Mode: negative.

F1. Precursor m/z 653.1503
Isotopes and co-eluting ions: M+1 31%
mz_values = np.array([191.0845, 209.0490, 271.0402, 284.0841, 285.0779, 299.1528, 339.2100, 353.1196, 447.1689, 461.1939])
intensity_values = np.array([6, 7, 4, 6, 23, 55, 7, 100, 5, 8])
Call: Ion formula probably C32H28F3N4O4S2-. A better scan would help confirm this. Estimated probability 0.73. RT 3257 s. Energy setting: 35.
Possible structures for C32H29F3N4O4S2 [M-H]- (probability): CCCCc1nn(-c2ccccc2C(F)(F)F)c(=O)n1Cc1ccc(-c2ccccc2S(=O)(=O)NC(=O)c2sccc2C)cc1 (19%) | CCCCc1nn(-c2ccccc2C(F)(F)F)c(=O)n1Cc1ccc(-c2ccccc2S(=O)(=O)NC(=O)c2ccc(C)s2)cc1 (6%) | none of these (75%)
Annotated peaks: 191.0845: C7H12FN2O3-

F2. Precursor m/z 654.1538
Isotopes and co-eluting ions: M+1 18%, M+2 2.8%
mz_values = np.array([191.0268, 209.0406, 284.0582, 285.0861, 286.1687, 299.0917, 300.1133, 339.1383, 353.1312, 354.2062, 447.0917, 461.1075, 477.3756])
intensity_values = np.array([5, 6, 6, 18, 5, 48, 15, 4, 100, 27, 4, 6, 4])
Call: Ion formula probably C32H28F3N4O4S2-. The selected precursor is its M+1 isotope peak. Estimated probability 0.73. RT 3257 s. Energy setting: 35.

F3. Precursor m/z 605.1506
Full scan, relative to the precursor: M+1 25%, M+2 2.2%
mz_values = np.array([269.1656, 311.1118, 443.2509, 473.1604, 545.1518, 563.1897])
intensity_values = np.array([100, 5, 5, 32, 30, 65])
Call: Ion formula probably C28H29O15-. A better scan would help confirm this. Much of the strong signal is not assigned to this ion. RT 3261 s. Energy setting: 35.

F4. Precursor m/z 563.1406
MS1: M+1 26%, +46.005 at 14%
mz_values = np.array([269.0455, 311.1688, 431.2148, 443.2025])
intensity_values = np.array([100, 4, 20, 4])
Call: Ion formula probably C26H27O14-. This ion alone may not settle the call. Estimated probability 0.60. RT 3278 s. Energy setting: 35.
Annotated peaks: 269.0455: C15H9O5-

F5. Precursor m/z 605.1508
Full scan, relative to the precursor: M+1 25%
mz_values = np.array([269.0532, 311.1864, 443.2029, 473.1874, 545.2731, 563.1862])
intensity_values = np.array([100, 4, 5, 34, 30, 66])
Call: Ion formula probably C28H29O15-. A better scan would help confirm this. Much of the strong signal is not assigned to this ion. RT 3285 s. Energy setting: 35.

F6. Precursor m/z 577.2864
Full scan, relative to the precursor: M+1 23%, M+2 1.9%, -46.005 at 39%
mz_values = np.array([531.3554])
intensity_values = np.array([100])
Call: Composition C27H45O13-; not identified further. A better scan would help confirm this. Much of the strong signal is not assigned to this ion. RT 3288 s. Energy setting: 35.

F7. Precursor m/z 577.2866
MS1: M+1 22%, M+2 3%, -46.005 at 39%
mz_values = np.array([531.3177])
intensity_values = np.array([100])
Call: Composition C27H45O13-; not identified further. A better scan would help confirm this. Much of the strong signal is not assigned to this ion. RT 3290 s. Energy setting: 35.

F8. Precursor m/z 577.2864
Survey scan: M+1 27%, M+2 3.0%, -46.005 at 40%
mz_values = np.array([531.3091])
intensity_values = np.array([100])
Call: Composition C27H45O13-; not identified further. A better scan would help confirm this. Much of the strong signal is not assigned to this ion. RT 3292 s. Energy setting: 35.

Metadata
Listed for the study as a whole: Petroselinum crispum, blank sample
MS platform: LTQ-FT (Thermo Fisher Scientific)
This injection: cultivar: Paramount; treatment: greenhouse grown; organism: Petroselinum crispum
Dataset: LC-MS analysis of parsley
Accession: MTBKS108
